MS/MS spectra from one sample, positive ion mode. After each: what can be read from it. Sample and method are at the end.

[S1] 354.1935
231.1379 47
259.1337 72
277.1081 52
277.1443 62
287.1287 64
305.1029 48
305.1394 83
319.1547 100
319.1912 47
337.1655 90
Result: Likely calcium adduct ion: CaC14H34O7+. It comes off at 268 s.

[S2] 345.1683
123.0806 29 C8H11O+
131.0857 28 C10H11+
159.0805 29 C11H11O+
226.2164 30
267.1385 27 C18H19O2+
285.1130 29 C17H17O4+
285.1491 40 C18H21O3+
313.1442 34 C19H21O4+
327.1594 39 C20H23O4+
345.1693 100 C20H25O5+ precursor
Result: Tentative composition C20H25O5+. It comes off at 270 s.

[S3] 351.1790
203.1072 65 C13H15O2+
231.1021 69 C14H15O3+
245.1174 65 C15H17O3+
259.0970 68
259.1333 72 C16H19O3+
273.1491 100 C17H21O3+
291.1595 64 C17H23O4+
301.1445 63 C18H21O4+
319.1545 94 C18H23O5+
351.1804 90 C19H27O6+ precursor
Result: Ion C19H27O6+, likely [M+H]+ of C19H26O6; structure open. It comes off at 277 s.

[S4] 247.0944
124.0873 26
145.1014 2 C11H13+
159.0809 3 C11H11O+
159.1171 3
173.0962 3 C12H13O+
187.0756 5 C12H11O2+
187.1121 4
201.1277 4
229.1226 3
247.0945 100 C12H16NaO4+ precursor
Result: Ion C12H16NaO4+, likely [M+Na]+ of C12H16O4; structure open. It comes off at 271 s.

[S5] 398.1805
229.1226 97 C15H17O2+
243.1382 72 C16H19O2+
289.1438 64 C17H21O4+
303.1232 83 C17H19O5+
303.1601 83 C18H23O4+
331.1176 60 C18H19O6+
331.1545 84
349.1286 88 C18H21O7+
349.1658 77
363.1808 100
Result: Ion C19H28NO8+, likely [M+NH4]+ of C19H24O8; structure open. It comes off at 270 s.

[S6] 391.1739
109.0653 23 C7H9O+
149.0235 100 C8H5O3+
239.1076 20 C16H15O2+
253.1226 24 C17H17O2+
313.1448 34 C19H21O4+
331.1557 23 C19H23O5+
359.1507 30 C20H23O6+
373.1640 27
373.2028 20
391.1748 68 C21H27O7+ precursor
Result: Tentative composition C21H27O7+. It comes off at 269 s.
Possible structures for C21H26O7 [M+H]+ (probability): Salvinorin B, COC(=O)C1CC(O)C(=O)C2C1(C)CCC1C(=O)OC(c3ccoc3)CC12C 32% | something else 68%

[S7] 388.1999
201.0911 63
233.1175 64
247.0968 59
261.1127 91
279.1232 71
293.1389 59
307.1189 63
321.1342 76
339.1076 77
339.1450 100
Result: No formula scored well. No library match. It comes off at 274 s.

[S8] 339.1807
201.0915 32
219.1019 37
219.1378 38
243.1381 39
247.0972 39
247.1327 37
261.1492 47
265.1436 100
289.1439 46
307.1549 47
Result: Likely calcium adduct ion: CaC15H32O4Na+. It comes off at 269 s.

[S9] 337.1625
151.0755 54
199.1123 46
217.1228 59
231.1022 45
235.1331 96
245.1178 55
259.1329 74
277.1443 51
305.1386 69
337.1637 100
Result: Likely calcium adduct ion: CaC13H31NO4S+. It comes off at 277 s.

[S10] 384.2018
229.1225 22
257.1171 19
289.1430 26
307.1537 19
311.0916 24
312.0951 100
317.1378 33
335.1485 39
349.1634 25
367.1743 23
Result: Composition C19H30NO7+; not identified further. A better scan would help confirm this. It comes off at 276 s.

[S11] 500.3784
97.0655 5 C6H9O+
99.0809 6 C6H11O+
101.0967 5 C6H13O+
115.0758 20 C6H11O2+
117.0914 100 C6H13O2+
157.1225 3
175.1332 50 C9H19O3+
233.1748 20 C12H25O4+
291.2166 4
483.3541 5 C24H51O9+
Result: Tentatively PPG (8), CC(O)COC(C)COC(C)COC(C)COC(C)COC(C)COC(C)COC(C)CO (C24H50O9, [M+NH4]+). Class: Organooxygen compounds. It comes off at 271 s.
Possible structures for C24H50O9 [M+NH4]+ (probability): PPG (8), CC(O)COC(C)COC(C)COC(C)COC(C)COC(C)COC(C)COC(C)CO 64% | OCCCOCCCOCCCOCCCOCCCOCCCOCCCOCCCO 5% | CC(O)COC(C)COC(C)COC(C)COCC(C)OCC(C)OCC(C)OCC(C)O 4% | something else 27%

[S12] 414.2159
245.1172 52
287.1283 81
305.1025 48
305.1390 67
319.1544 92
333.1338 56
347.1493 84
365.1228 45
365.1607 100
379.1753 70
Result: Likely calcium adduct ion: CaC16H39N2O5Cl+. It comes off at 276 s.

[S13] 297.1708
159.1171 54 C12H15+
163.0756 51 C10H11O2+
177.0913 69 C11H13O2+
205.0861 65
205.1225 66 C13H17O2+
219.1380 100 C14H19O2+
237.1114 60
237.1482 69
247.1332 60 C15H19O3+
265.1441 67 C15H21O4+
Result: Tentative composition C16H25O5+. It comes off at 282 s.

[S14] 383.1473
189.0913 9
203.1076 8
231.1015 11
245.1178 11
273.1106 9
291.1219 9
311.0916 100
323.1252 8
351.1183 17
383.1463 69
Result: Tentative composition C20H24NaO6+. It comes off at 275 s.

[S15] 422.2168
181.0864 22 C10H13O3+
193.0498 100 C10H9O4+
211.0601 25 C10H11O5+
221.0449 15 C11H9O5+
225.0757 42 C11H13O5+
253.0694 27
281.0651 20
313.0916 78
387.1782 18
405.1895 22
Result: Ion C22H32NO7+, likely [M+NH4]+ of C22H28O7; structure open. It comes off at 283 s.
Possible structures for C22H28O7 [M+NH4]+ (probability): Trichorabdal B, C=C1C(=O)C23CC1CC(O)C2C1(CCCC(C)(COC(C)=O)C1C=O)COC3=O 14% | C=C1C(=O)C23CC1CCC2C1(CCC(O)C(C)(COC(C)=O)C1C=O)COC3=O 11% | C=C1C(=O)C23CC1CCC2C12COC(O)C1C(C)(C)C(OC(C)=O)CC2OC3=O 7% | something else 68%

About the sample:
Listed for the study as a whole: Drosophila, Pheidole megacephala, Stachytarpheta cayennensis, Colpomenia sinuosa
Acquired on: Q Exactive
Sample metadata: material: seawater dissolved organic matter; extract: methanol (100%); latitude and longitude as deposited: 21.64 N, 158.05 W; method: C18 reverse phase, positive mode, Q Exactive
Project: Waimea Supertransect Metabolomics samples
